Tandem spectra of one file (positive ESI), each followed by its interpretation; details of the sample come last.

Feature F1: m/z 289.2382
strong (>30%): 81.0713 [C6H9+] 83.0866 [C6H11+] 93.0710 [C7H9+] 95.0862 [C7H11+] 97.1017 [C7H13+] 105.0705 [C8H9+] 107.0862 [C8H11+] 109.1022 [C8H13+] 119.0861 [C9H11+] 121.1020 [C9H13+] 123.1172 [C9H15+] 133.1010 [C10H13+] 135.1172 [C10H15+] 147.1181 [C11H15+] 149.1341 [C11H17+] 161.1334 175.1490 [C13H19+] 217.1963 [C16H25+ (loss of H8O4)] 235.2069 [C16H27O+ (loss of 3 H2O)]
medium (5-30%): 137.1338 [C10H17+] 139.1126 [C9H15O+] 287.0540
Annotation?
Ion C16H33O4+, likely [M+H]+ of C16H32O4; structure open. tR 5.3 min.
Ranked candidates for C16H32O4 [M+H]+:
- 0.06 9,16-dihydroxy-palmitic acid, O=C(O)CCCCCCCC(O)CCCCCCCO
- 0.05 10,16-dihydroxyhexadecanoic acid, O=C(O)CCCCCCCCC(O)CCCCCCO
- 0.04 8,16-dihydroxyhexadecanoic acid, O=C(O)CCCCCCC(O)CCCCCCCCO
- 0.85 not listed

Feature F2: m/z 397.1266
strong (>30%): 121.0646 [C8H9O+] 397.1267 [C20H22NaO7+ precursor]
medium (5-30%): 119.0490 [C8H7O+] 137.0628 147.0448 [C9H7O2+] 175.0399 [C10H7O3+] 207.0665 [C11H11O4+] 208.0718 233.0817 [C13H13O4+] 339.1202
weak (<5%): 133.0675 149.0634
Annotation?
Best ion formula, uncertain: C20H22NaO7+. tR 5.4 min.

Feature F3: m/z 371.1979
strong (>30%): 269.1286 279.1150 325.1555 [C19H21N2O3+ (loss of C2H6O)] 343.1655 [C19H23N2O4+ (loss of C2H4)] 371.1980 [C21H27N2O4+ precursor]
medium (5-30%): 120.0824 [C8H10N+] 121.0639 121.0880 195.0644 223.1228 251.1153 253.1316 [C13H19NO4+•] 254.1346 270.1298 280.1172 281.1302 [C17H17N2O2+ (loss of C4H10O2)] 297.1229 297.1550 298.1302 315.1337 326.1547 [C20H22O4+•] 344.1713
Identity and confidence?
Best ion formula, uncertain: C21H27N2O4+. tR 5.6 min.

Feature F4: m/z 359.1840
strong (>30%): 359.1835 [C19H28NaO5+ precursor]
medium (5-30%): 137.0600 147.1183 [C11H15+]
Identity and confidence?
Best ion formula, uncertain: C19H28NaO5+. Another ion of the same compound would help confirm this. tR 5.6 min.

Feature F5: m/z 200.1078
strong (>30%): 109.0531 [C6H7NO+•] 200.1088 [C13H14NO+ precursor]
medium (5-30%): 106.0666 [C7H8N+ (loss of C6H6O)] 107.0738 [C7H9N+•] 108.0456 [C6H6NO+ (loss of C7H8)] 110.0549 185.0854
weak (<5%): 80.0517 81.0574 91.0545 128.0650 155.0698 167.0742 170.0982 198.0942
Annotation?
Tentatively 3-(4-methylanilino)phenol, Cc1ccc(Nc2cccc(O)c2)cc1 or a related isomer (C13H13NO, [M+H]+). tR 5.6 min.

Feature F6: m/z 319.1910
strong (>30%): 121.1016 [C9H13+] 149.0967 [C10H13O+]
medium (5-30%): 91.0555 [C7H7+] 93.0712 [C7H9+] 105.0697 [C8H9+] 107.0848 111.0802 [C7H11O+] 119.0859 [C9H11+] 122.1046 131.0868 [C10H11+] 150.1008
weak (<5%): 79.0554 [C6H7+] 105.0479 109.0650 133.0758 143.0850 153.0883 157.1023 167.1078 171.1113 185.1306
Annotation?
Ion C19H27O4+, likely [M+H]+ of C19H26O4; structure open. tR 5.7 min.

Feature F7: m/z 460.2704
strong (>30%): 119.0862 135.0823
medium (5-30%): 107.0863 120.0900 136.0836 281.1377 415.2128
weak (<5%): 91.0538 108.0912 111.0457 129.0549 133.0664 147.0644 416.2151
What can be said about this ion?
Small ions: 119.0862 C9H11+, 107.0863 C8H11+. No formula scored well. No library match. tR 6.3 min.

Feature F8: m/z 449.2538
strong (>30%): 147.0445 [C9H7O2+] 249.1852 [C16H25O2+]
medium (5-30%): 107.0864 [C8H11+] 121.1016 [C9H13+] 131.0839 133.1017 [C10H13+] 135.1184 [C10H15+] 137.0612 137.0918 147.1172 [C11H15+] 149.0966 [C10H13O+] 151.1132 [C10H15O+] 153.0904 165.0570 231.1738 250.1904 267.1947
weak (<5%): 93.0681 119.0511 121.0667 148.0496 203.1839
What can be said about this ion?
Ion C25H37O7+, likely [M+H]+ of C25H36O7; structure open. tR 6.4 min.

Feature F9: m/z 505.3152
strong (>30%): 505.3145 [C27H46NaO7+ precursor]
medium (5-30%): 335.2580 [C19H36NaO3+]
weak (<5%): 81.0725 95.0856 [C7H11+] 98.9850 105.0715 107.0869 [C8H11+] 109.1036 121.1024 [C9H13+] 135.1201 155.0107 161.1330 [C12H17+] 173.0231 175.1486 [C13H19+] 229.0495 261.2227 [C18H29O+] 336.2641 503.2926
Identity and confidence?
Best ion formula, uncertain: C27H46NaO7+. tR 6.6 min.

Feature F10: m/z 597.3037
strong (>30%): 337.2749 [C21H37O3+]
medium (5-30%): 155.0114 [C3H8O5P+] 173.0219 [C3H10O6P+] 263.2383 [C18H31O+] 338.2778
weak (<5%): 95.0872 98.9855 109.1018 123.1177 245.2291 261.0367 317.0651 335.0737 339.2788
Which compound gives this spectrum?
Tentatively the lipid LPI 18:2 (C27H49O12P, [M+H]+). tR 6.6 min.

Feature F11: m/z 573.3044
strong (>30%): 313.2749 [C19H37O3+]
medium (5-30%): 155.0110 [C3H8O5P+] 314.2780
weak (<5%): 98.9850 [H4O4P+] 173.0222 239.2386 261.0383 315.2816 335.0757
Identity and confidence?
Likely the lipid LPI 16:0 (C25H49O12P, [M+H]+). tR 6.8 min.

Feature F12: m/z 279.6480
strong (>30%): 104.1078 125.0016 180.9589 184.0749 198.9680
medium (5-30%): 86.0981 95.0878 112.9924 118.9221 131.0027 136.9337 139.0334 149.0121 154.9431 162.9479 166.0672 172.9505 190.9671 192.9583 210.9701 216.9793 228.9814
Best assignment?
No formula scored well. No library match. tR 6.8 min.

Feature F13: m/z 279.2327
strong (>30%): 81.0703 [C6H9+] 95.0867 [C7H11+] 109.1023 [C8H13+]
medium (5-30%): 67.0551 [C5H7+] 79.0560 82.0759 91.0537 93.0693 96.0913 105.0691 107.0883 110.1054 119.0861 [C9H11+] 121.1025 [C9H13+] 123.1170 [C9H15+] 133.1030 135.1186 [C10H15+] 145.0993 149.1326 [C11H17+] 159.1169
weak (<5%): 149.0987 223.1700 [C14H23O2+ (loss of C4H8)]
Best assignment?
Likely the lipid FA 18:3 (C18H30O2, [M+H]+). tR 6.9 min.

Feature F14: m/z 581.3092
strong (>30%): 155.0110 [C3H8O5P+] 339.2906 [C21H39O3+] 353.2680
medium (5-30%): 98.9858 109.1028 121.1008 135.1199 247.2455 265.2529 [C18H33O+] 340.2951 579.2751
weak (<5%): 95.0857 97.1032 149.1325 156.0152 165.1630 249.0054 266.2563 277.2165 317.0613 354.2719 419.2580
What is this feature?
Tentatively the lipid LPI 18:1 (C27H51O12P, [M+H-H2O]+). Another ion of the same compound would help confirm this. tR 6.9 min.

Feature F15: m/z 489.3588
strong (>30%): 443.3530 [C29H47O3+ (loss of CH2O2)] 444.3555
medium (5-30%): 147.1194 149.1337 [C11H17+] 163.1486 [C12H19+] 175.1497 [C13H19+] 177.1648 [C13H21+] 187.1491 [C14H19+] 201.1643 [C15H21+] 203.1804 [C15H23+] 205.1587 255.2102 347.2588 [C22H35O3+] 407.3330 [C29H43O+ (loss of CH6O4)] 425.3405
weak (<5%): 123.1170 [C9H15+] 189.1653 [C14H21+] 223.1716 [C14H23O2+] 247.1721 301.2174 [C20H29O2+] 435.3297 [C30H43O2+ (loss of 3 H2O)] 445.3607
What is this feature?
Tentatively Asiatic Acid, CC1CCC2(C(=O)O)CCC3(C)C(=CCC4C5(C)CC(O)C(O)C(C)(CO)C5CCC43C)C2C1C or a related isomer (C30H48O5, [M+H]+). tR 7.0 min.
Ranked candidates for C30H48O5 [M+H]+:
- 0.27 Asiatic Acid, CC1CCC2(C(=O)O)CCC3(C)C(=CCC4C5(C)CC(O)C(O)C(C)(CO)C5CCC43C)C2C1C
- 0.22 bayogenin, CC1(C)CCC2(C(=O)O)CCC3(C)C(=CCC4C5(C)CC(O)C(O)C(C)(CO)C5CCC43C)C2C1
- 0.17 euscaphic acid, CC1CCC2(C(=O)O)CCC3(C)C(=CCC4C5(C)CC(O)C(O)C(C)(C)C5CCC43C)C2C1(C)O
- 0.04 CC1C(O)CC2(C(=O)O)CCC3(C)C(=CCC4C5(C)CC(O)C(O)C(C)(C)C5CCC43C)C2C1C
- 0.30 not listed

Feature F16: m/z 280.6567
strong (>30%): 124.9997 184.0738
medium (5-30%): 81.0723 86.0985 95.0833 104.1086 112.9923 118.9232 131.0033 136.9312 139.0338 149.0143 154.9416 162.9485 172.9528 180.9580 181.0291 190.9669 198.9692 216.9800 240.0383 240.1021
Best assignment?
Likely inorganic or metal-containing ion. This scan alone may not settle the call. tR 7.1 min.

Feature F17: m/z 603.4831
strong (>30%): 261.2219 [C18H29O+] 265.2538 [C18H33O+] 279.2327 [C18H31O2+] 379.2834
medium (5-30%): 95.0870 [C7H11+] 109.1029 121.1019 [C9H13+] 123.1177 [C9H15+] 135.1174 [C10H15+] 149.1338 [C11H17+] 217.1961 [C16H25+] 235.2055 243.2112 [C18H27+] 247.2425 [C18H31+] 253.2177 [C16H29O2+] 280.2357 297.2434 [C18H33O3+] 339.2907 [C21H39O3+] 380.2858 513.4332 [C34H57O3+ (loss of H10O5)] 531.4393 549.4526 [C34H61O5+ (loss of 3 H2O)]
Best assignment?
Ion C34H67O8+, likely [M+H]+ of C34H66O8; structure open. tR 7.1 min.

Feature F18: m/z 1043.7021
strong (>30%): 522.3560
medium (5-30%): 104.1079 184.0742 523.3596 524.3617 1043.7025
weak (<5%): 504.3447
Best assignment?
Ion formula C52H105N2O14P2+; adduct and structure open. Some main peaks are unassigned, so the spectrum may be mixed. tR 7.2 min.

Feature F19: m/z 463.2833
strong (>30%): 155.0101 183.0425 [C5H12O5P+] 337.2744 [C21H37O3+]
medium (5-30%): 95.0879 98.9847 [H4O4P+] 121.1031 127.0163 [C2H8O4P+] 149.1360 156.0165 161.1308 201.0493 263.2340 338.2795
What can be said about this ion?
Ion C23H44O7P+, likely [M+H]+ of C23H43O7P; structure open. This scan alone may not settle the call. tR 7.5 min.
Ranked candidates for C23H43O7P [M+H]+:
- 0.40 CCCCCC=CCC=CCCCCCCCC(=O)OCC(O)COP(=O)(O)OCC
- 0.60 not listed

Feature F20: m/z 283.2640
strong (>30%): 79.0561 81.0716 83.0858 [C6H11+] 93.0713 [C7H9+] 95.0860 [C7H11+] 97.0657 [C6H9O+] 97.1023 [C7H13+] 107.0865 [C8H11+] 109.1023 [C8H13+] 121.1027 [C9H13+] 125.0969 [C8H13O+] 135.1169 [C10H15+] 149.1338 [C11H17+] 153.1282 [C10H17O+] 163.1487 247.2442 [C18H31+ (loss of 2 H2O)]
medium (5-30%): 69.0717 111.1184 [C8H15+] 123.1176 [C9H15+] 139.1126 [C9H15O+] 167.1413 177.1651
What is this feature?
Ion C18H35O2+, likely [M+H]+ of C18H34O2; structure open. tR 7.7 min.

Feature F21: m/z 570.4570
strong (>30%): 89.0602 [C4H9O2+] 133.0869 [C6H13O3+] 177.1118 371.2276
medium (5-30%): 134.0924 283.1805 372.2347 509.2756 510.2592 570.4560 [C29H64NO9+ precursor]
Identity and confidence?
Ion C29H64NO9+, likely [M+NH4]+ of C29H60O9; structure open. Likely class: Organooxygen compounds. This scan alone may not settle the call. tR 8.1 min.
Ranked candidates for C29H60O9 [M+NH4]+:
- 0.13 CCCCCCCCCCCCCOCCOCCOCCOCCOCCOCCOCCOCCO
- 0.04 CC(C)CCCCCCCCCCOCCOCCOCCOCCOCCOCCOCCOCCO
- 0.83 not listed

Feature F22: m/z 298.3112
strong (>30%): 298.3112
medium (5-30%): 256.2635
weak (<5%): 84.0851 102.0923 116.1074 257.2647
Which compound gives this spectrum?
Ion formula C19H40NO+; adduct and structure open. This scan alone may not settle the call. tR 9.3 min.

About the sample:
Source given for the study: food metagenome
Acquired on: maXis
Extract: ethanol-water (19:1)
Setting: solid material, frozen
Food category: food_source_plant
Material: Olives_NFS
Method: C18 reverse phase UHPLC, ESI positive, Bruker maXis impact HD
Data set: GFOP - Food - Beverage - Data set 1
Keywords: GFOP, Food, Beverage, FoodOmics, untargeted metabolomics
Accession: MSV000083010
